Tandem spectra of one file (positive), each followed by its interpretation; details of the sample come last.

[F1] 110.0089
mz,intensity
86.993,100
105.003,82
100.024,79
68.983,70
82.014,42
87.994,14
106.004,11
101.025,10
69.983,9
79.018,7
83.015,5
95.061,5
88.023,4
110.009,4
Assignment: Reads as magnesium adduct ion (MgC3H4NO2+). Confidence 0.96. Eluted at 0.2 min.

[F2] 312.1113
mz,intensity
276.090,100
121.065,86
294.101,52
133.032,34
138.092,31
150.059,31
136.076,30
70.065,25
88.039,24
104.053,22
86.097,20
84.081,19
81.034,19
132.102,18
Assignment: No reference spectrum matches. Formula candidates: C11H22NO7S+, score 0.69. The first would be C11H21NO7S as [M+H]+. Losses from the precursor: H2O to 294.101, 2 H2O to 276.090, C6H10O5 to 150.059. Fragments with one fitting formula: 138.092 C8H12NO+, 136.076 C8H10NO+, 121.065 C8H9O+. Often a marker: 136.076 (tyrosine immonium); isomers are possible. Eluted at 0.3 min.

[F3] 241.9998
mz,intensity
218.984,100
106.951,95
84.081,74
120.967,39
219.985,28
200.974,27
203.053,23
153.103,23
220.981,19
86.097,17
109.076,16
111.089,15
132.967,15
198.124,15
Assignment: Likely inorganic or metal-containing ion. This scan alone may not settle the call. Confidence 0.78. Eluted at 0.2 min.

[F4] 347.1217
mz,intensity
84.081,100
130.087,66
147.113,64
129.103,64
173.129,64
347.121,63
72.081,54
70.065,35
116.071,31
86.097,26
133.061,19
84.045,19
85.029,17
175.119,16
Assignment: Likely fructosyl-lysine, NC(CCCCNCC(=O)C(O)C(O)C(O)CO)C(=O)O (C12H24N2O7, [M+K]+). Class: Carboxylic acids and derivatives. Another ion of the same compound would help confirm this. Confidence 0.71. Eluted at 0.2 min.

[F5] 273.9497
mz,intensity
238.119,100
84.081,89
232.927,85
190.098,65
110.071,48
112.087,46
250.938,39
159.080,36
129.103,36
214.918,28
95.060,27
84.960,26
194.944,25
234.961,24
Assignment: Likely inorganic or metal-containing ion. This scan alone may not settle the call. Confidence 0.78. Eluted at 0.2 min.

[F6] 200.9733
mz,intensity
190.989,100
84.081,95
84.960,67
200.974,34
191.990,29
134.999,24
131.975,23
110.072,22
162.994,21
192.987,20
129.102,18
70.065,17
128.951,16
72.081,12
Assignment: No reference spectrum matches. No confident formula. Eluted at 0.2 min.

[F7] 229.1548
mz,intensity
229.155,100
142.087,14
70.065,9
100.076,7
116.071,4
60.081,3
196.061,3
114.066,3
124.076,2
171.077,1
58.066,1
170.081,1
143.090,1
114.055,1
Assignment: [M]+ of C11H21N2O3; best candidate, uncertain: Tmap, CC(C(=O)N1CCCC1C(=O)[O-])[N+](C)(C)C. Class: Carboxylic acids and derivatives. Confidence 0.68. Eluted at 0.3 min.
Candidates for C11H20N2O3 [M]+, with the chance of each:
  0.68 Tmap, CC(C(=O)N1CCCC1C(=O)[O-])[N+](C)(C)C
  0.32 not listed

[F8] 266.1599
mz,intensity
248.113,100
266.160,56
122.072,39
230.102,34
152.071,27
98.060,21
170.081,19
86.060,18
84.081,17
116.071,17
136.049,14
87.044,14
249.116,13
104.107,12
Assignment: Ion formula C11H24NO6+; adduct and structure open. This scan alone may not settle the call. Eluted at 0.2 min.

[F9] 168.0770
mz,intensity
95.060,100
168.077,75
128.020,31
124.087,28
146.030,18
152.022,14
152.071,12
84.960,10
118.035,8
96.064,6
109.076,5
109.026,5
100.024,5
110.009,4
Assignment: Likely Spinacine, O=C(O)C1Cc2[nH]cnc2CN1 (C7H9N3O2, [M+H]+). Class: Carboxylic acids and derivatives. Confidence 0.81. Eluted at 0.2 min.
Candidates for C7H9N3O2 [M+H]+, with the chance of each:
  0.81 Spinacine, O=C(O)C1Cc2[nH]cnc2CN1
  0.19 not listed

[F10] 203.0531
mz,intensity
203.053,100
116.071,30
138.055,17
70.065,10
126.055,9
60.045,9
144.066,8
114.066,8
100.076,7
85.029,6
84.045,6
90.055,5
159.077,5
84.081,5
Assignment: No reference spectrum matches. No confident formula. Fragments with one fitting formula: 138.055 C7H8NO2+, 126.055 C6H8NO2+, 60.045 C2H6NO+. Eluted at 0.3 min.

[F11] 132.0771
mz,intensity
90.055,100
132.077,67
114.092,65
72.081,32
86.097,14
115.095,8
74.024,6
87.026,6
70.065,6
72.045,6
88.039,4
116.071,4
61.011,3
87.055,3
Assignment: Ion formula C4H10N3O2+; adduct and structure open. This scan alone may not settle the call. Eluted at 0.3 min.

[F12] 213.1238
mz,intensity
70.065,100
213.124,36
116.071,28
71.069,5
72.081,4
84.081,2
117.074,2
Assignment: Tentatively Pro-Pro, O=C(O)C1CCCN1C(=O)C1CCCN1 or a related isomer (C10H16N2O3, [M+H]+). Class: Carboxylic acids and derivatives. Confidence 0.59. Eluted at 0.3 min.
Candidates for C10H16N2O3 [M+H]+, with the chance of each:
  0.59 Pro-Pro, O=C(O)C1CCCN1C(=O)C1CCCN1
  0.41 not listed

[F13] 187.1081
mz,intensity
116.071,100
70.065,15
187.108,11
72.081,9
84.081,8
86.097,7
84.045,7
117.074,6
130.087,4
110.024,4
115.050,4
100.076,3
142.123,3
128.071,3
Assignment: Fragments: 116.071 C5H10NO2+, 72.081 C4H10N+, 70.065 C4H8N+. [M+H]+ of C8H14N2O3; probably Alanyl-proline, CC(N)C(=O)N1CCCC1C(=O)O or a near isomer. Confidence 0.71. Eluted at 0.3 min.
Candidates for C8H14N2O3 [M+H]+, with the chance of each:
  0.71 Alanyl-proline, CC(N)C(=O)N1CCCC1C(=O)O
  0.29 not listed

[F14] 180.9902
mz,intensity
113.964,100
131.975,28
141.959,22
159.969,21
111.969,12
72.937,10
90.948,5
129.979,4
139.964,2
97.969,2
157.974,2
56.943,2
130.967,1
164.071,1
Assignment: Likely inorganic or metal-containing ion. Confidence 0.80. Eluted at 0.1 min.

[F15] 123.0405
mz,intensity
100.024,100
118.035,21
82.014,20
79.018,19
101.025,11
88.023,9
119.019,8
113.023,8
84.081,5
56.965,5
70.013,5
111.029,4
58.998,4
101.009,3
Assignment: Reads as magnesium adduct ion (MgC4H7N2O+). Confidence 0.87. Eluted at 0.2 min.

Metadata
Organism or sample type: Homo sapiens
MS platform: Q Exactive
Preparation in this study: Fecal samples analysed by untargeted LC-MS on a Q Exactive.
Clinical group: inflammatory bowel disease
Material: feces
Dataset: IBD Stool Samples Metabolomics
